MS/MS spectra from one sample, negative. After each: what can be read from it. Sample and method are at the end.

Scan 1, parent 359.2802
(72.993,12) "C2HO3-"; (75.009,12) "C2H3O3-"; (359.281,100) "C20H39O5- (precursor)"
Interpretation: Likely formula C20H40O5 ([M-H]-, ion C20H39O5-). Estimated probability 0.97.
Possible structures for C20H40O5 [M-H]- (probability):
O=C(O)C(O)C(O)CCCCCCCCCCCCCCCCCO (in silico): 0.08
CCCCCCCCCCCCCCCCC(O)C(O)C(O)C(=O)O (in silico): 0.07
something else: 0.85

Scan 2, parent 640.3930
(313.188,12) "C14H25N4O4-"; (594.388,100) "C30H52N5O7- (loss of CH2O2)"
Interpretation: The ion is C31H54N5O9-. Likely class: Peptidomimetics. Estimated probability 0.99.

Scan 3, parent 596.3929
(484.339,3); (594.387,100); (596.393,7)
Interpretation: Best ion formula, uncertain: C29H59NO9P-. Some main peaks are unassigned, so the spectrum may be mixed.

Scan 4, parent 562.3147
(277.218,100) "C18H29O2-"; (502.294,68) "C25H45NO7P- (loss of C2H4O2)"
Interpretation: Likely formula C26H48NO7P ([M+HCOO]-, ion C27H49NO9P-). Likely class: Glycerophospholipids. Estimated probability 0.94.

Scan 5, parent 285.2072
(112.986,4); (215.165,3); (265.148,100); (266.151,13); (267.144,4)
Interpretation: Best ion formula, uncertain: C16H29O4-. Some main peaks are unassigned, so the spectrum may be mixed.

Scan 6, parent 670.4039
(168.114,57) "C8H14N3O-"; (299.173,44) "C13H23N4O4-"; (580.372,100) "C29H50N5O7- (loss of C3H6O3)"
Interpretation: Best ion formula, uncertain: C32H56N5O10-. Estimated probability 0.78.

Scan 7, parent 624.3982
(309.207,9) "C18H29O4-"; (491.266,58) "C27H39O8-"; (492.270,16); (493.272,3); (537.272,8)
(538.276,3); (580.372,8) "C29H50N5O7- (loss of C2H4O)"; (624.398,100) "C31H54N5O8- (precursor)"
Interpretation: Likely formula C31H55N5O8 ([M-H]-, ion C31H54N5O8-). This scan alone may not settle the call. Estimated probability 0.91.

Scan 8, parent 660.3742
(309.207,9); (473.218,5) "C21H34ClN4O6-"; (491.266,58) "C24H42ClNO7-•"; (492.270,16); (493.272,3)
(537.272,8); (624.398,100) "C31H54N5O8- (loss of HCl)"; (625.401,39); (626.407,9); (660.374,90) "C31H55ClN5O8- (precursor)"
Interpretation: Likely formula C31H55N5O8 ([M+Cl]-, ion C31H55ClN5O8-). This scan alone may not settle the call. Estimated probability 0.77.
